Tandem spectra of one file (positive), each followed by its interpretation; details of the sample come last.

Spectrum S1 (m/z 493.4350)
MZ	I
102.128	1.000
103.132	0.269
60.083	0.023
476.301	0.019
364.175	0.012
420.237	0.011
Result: Fragments with one fitting formula: 102.128 C6H16N+. Candidate ion formulas, none certain: C30H57N2O3+ (49% of fragment height). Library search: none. RT = 13.7 min

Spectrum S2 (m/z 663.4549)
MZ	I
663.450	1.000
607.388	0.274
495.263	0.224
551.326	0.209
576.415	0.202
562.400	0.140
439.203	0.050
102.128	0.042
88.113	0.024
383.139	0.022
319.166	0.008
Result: [M+H]+ of C42H63O4P; probably Tris(2,4-di-tert-butylphenyl)phosphate, CC(C)(C)c1ccc(OP(=O)(Oc2ccc(C(C)(C)C)cc2C(C)(C)C)Oc2ccc(C(C)(C)C)cc2C(C)(C)C)c(C(C)(C)C)c1 or a near isomer. Likely class: Organic phosphoric acids and derivatives. Estimated probability 0.72. RT = 13.9 min.
Possible structures for C42H63O4P [M+H]+ (probability): Tris(2,4-di-tert-butylphenyl)phosphate, CC(C)(C)c1ccc(OP(=O)(Oc2ccc(C(C)(C)C)cc2C(C)(C)C)Oc2ccc(C(C)(C)C)cc2C(C)(C)C)c(C(C)(C)C)c1: 19%; tris(3,5-ditert-butylphenyl) phosphate, CC(C)(C)c1cc(OP(=O)(Oc2cc(C(C)(C)C)cc(C(C)(C)C)c2)Oc2cc(C(C)(C)C)cc(C(C)(C)C)c2)cc(C(C)(C)C)c1: 8%; tris(2,5-ditert-butylphenyl) phosphate, CC(C)(C)c1ccc(C(C)(C)C)c(OP(=O)(Oc2cc(C(C)(C)C)ccc2C(C)(C)C)Oc2cc(C(C)(C)C)ccc2C(C)(C)C)c1: 6%; tris(3,4-ditert-butylphenyl) phosphate, CC(C)(C)c1ccc(OP(=O)(Oc2ccc(C(C)(C)C)c(C(C)(C)C)c2)Oc2ccc(C(C)(C)C)c(C(C)(C)C)c2)cc1C(C)(C)C: 5%; tris(2,3-ditert-butylphenyl) phosphate, CC(C)(C)c1cccc(OP(=O)(Oc2cccc(C(C)(C)C)c2C(C)(C)C)Oc2cccc(C(C)(C)C)c2C(C)(C)C)c1C(C)(C)C: 4%; something else: 58%
Peak formulas, by exact mass: 383.139 C22H24O4P+; 439.203 C26H32O4P+; 495.263 C30H40O4P+; 551.326 C34H48O4P+; 607.388 C38H56O4P+ loss of C4H8; 663.450 C42H64O4P+ precursor

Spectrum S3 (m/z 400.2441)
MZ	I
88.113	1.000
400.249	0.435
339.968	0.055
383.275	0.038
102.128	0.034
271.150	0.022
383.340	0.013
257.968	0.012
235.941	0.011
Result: Fragments with one fitting formula: 88.113 C5H14N+. Candidate ion formulas, none certain: C19H34N3O6+ (57% of fragment height). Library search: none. RT = 14.1 min

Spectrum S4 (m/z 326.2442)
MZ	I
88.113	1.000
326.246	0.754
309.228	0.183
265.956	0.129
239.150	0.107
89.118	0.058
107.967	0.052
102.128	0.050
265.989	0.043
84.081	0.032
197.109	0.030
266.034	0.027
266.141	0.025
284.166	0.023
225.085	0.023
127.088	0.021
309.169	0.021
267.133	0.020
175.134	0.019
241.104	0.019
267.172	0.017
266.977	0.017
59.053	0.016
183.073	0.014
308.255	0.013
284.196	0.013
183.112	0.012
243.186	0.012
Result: Fragments with one fitting formula: 102.128 C6H16N+, 88.113 C5H14N+. Candidate ion formulas, none certain: C17H32N3O3+ (39% of fragment height); C15H37NO4P+ (35% of fragment height). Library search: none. RT = 14.2 min

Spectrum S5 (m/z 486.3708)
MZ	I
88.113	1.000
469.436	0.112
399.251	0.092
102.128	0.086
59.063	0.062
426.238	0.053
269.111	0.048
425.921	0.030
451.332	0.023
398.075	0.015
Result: Candidate ion formulas, none certain: C27H53NO4P+ (57% of fragment height). Top candidate: [M+H]+ of C27H52NO4P. Assuming C27H53NO4P+: fragment formulas: 102.128 C6H16N+, 88.113 C5H14N+. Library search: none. RT = 14.3 min

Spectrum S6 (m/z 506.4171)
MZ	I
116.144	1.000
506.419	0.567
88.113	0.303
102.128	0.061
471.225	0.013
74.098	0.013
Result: Fragments with one fitting formula: 116.144 C7H18N+, 102.128 C6H16N+. No formula scored well. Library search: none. RT = 14.4 min

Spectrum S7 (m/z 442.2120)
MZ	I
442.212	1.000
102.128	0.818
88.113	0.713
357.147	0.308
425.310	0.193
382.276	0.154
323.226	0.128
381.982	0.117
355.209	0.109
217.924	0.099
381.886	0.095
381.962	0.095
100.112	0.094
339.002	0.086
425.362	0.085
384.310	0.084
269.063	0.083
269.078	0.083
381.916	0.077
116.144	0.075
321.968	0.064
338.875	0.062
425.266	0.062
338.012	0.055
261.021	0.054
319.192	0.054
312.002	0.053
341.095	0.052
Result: Fragments with one fitting formula: 116.144 C7H18N+, 102.128 C6H16N+, 100.112 C6H14N+, 88.113 C5H14N+. No formula scored well. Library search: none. RT = 14.7 min

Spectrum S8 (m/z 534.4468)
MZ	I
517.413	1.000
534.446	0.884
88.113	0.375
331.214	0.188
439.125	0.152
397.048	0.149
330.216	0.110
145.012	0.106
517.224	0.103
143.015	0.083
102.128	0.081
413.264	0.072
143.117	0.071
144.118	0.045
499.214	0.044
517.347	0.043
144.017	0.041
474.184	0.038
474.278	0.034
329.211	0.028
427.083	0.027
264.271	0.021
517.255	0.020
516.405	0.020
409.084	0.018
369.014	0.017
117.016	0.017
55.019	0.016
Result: Fragments with one fitting formula: 102.128 C6H16N+, 88.113 C5H14N+. No formula scored well. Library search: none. RT = 15.7 min

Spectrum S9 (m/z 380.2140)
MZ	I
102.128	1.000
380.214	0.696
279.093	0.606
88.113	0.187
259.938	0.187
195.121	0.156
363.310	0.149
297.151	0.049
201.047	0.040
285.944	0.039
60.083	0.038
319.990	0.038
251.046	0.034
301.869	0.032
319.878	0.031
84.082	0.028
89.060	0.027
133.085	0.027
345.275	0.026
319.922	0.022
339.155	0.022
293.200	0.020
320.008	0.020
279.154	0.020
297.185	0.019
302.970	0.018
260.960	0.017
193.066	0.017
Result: Fragments with one fitting formula: 102.128 C6H16N+, 88.113 C5H14N+. No formula scored well. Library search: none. RT = 15.8 min

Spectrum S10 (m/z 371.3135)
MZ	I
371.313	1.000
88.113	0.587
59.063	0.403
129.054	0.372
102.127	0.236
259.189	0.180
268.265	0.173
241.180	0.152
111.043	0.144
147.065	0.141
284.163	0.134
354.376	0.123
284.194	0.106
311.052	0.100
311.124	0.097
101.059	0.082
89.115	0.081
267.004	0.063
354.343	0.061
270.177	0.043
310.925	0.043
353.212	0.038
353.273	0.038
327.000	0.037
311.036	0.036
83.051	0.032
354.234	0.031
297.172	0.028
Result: Fragments with one fitting formula: 102.127 C6H16N+, 88.113 C5H14N+. No formula scored well. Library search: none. RT = 15.9 min

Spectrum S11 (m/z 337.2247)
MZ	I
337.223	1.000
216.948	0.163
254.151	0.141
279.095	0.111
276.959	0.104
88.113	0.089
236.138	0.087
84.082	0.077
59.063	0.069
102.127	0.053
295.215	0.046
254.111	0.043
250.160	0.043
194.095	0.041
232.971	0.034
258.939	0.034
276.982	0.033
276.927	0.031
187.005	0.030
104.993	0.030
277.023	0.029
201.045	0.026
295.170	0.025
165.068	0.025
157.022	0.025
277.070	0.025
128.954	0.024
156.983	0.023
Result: Losses from the precursor: C2H2O to 295.215. Fragments with one fitting formula: 102.127 C6H16N+, 84.082 C5H10N+. No formula scored well. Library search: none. RT = 15.9 min

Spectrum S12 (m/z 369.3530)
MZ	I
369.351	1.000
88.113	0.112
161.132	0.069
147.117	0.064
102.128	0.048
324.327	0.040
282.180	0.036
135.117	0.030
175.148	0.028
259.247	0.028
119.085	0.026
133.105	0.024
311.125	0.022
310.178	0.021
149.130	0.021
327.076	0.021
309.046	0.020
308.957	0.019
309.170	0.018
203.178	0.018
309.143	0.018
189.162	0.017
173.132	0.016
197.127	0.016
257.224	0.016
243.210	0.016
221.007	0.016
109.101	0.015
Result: Ion formula probably C27H45+. The call may need more than this one scan. RT = 16.4 min

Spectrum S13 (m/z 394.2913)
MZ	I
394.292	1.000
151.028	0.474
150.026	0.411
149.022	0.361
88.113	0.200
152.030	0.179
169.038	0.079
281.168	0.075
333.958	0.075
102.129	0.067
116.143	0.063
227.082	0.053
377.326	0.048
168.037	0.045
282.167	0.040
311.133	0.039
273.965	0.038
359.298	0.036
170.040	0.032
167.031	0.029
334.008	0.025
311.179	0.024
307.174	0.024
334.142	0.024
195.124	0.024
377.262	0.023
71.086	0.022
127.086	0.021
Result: Fragments with one fitting formula: 116.143 C7H18N+, 102.129 C6H16N+, 88.113 C5H14N+. No formula scored well. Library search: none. RT = 16.4 min

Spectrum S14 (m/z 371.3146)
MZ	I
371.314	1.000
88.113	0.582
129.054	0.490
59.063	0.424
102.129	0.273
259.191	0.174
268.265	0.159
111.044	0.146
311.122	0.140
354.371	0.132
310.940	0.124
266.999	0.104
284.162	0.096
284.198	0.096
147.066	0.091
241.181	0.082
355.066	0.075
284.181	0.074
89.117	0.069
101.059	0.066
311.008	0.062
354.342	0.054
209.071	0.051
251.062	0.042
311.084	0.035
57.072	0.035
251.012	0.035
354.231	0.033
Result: Ion formula probably C22H43O4+. RT = 16.6 min

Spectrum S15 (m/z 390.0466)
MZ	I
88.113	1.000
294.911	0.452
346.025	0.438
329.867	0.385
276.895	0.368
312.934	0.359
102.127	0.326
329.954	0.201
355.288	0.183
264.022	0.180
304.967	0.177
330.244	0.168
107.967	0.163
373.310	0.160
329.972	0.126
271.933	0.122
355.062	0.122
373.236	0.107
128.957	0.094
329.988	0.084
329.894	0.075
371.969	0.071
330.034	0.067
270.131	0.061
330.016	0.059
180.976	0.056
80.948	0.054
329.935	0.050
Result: Fragments with one fitting formula: 102.127 C6H16N+, 88.113 C5H14N+. No formula scored well. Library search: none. RT = 16.8 min

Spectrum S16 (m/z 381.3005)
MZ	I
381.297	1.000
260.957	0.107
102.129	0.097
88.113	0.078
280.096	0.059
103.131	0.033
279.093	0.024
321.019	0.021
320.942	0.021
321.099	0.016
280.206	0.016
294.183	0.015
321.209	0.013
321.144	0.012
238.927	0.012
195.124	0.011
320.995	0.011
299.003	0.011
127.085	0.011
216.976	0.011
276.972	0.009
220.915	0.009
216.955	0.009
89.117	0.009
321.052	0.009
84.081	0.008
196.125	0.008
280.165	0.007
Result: Fragments with one fitting formula: 102.129 C6H16N+, 88.113 C5H14N+, 84.081 C5H10N+. No formula scored well. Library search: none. RT = 17.3 min

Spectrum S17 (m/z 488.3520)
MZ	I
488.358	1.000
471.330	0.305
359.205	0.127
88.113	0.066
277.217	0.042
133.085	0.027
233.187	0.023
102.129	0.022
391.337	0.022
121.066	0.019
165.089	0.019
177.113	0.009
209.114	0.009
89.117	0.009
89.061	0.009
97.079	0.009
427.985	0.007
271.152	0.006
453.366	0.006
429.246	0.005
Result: Fragments with one fitting formula: 121.066 C8H9O+, 102.129 C6H16N+, 88.113 C5H14N+. No formula scored well. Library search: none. RT = 17.5 min

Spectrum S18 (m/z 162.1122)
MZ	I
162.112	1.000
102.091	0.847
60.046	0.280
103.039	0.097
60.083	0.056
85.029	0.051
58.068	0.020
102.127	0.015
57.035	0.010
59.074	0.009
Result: Ion formula probably C7H16NO3+. The call may need more than this one scan. Estimated probability 0.83. RT = 17.8 min.
Peak formulas, by exact mass: 102.091 C5H12NO+ loss of C2H4O2; 103.039 C4H7O3+ loss of C3H9N; 162.112 C7H16NO3+ precursor

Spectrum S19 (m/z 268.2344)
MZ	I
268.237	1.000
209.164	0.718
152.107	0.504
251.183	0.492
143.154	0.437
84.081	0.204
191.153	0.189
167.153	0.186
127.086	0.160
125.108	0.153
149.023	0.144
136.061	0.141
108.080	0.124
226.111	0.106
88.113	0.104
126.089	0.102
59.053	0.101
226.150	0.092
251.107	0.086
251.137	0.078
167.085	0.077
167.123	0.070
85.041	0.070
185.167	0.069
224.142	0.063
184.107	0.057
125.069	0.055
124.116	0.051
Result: Fragments with one fitting formula: 143.154 C8H19N2+. No formula scored well. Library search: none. RT = 17.8 min

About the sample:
Source: Rattus norvegicus
Study design: Plasma metabolomics of rats selected for high or low response to training (HRT, LRT) or high or low intrinsic running capacity (HCR, LCR). Aged rats were trained or left untrained, and young, mature and old animals were compared.
Strain: high responder to training (HRT)
Time: 106 week of age
Material: plasma
Method: RP LC-QTOF
Treatment: 8 weeks exercise training
Sex: Female
Project: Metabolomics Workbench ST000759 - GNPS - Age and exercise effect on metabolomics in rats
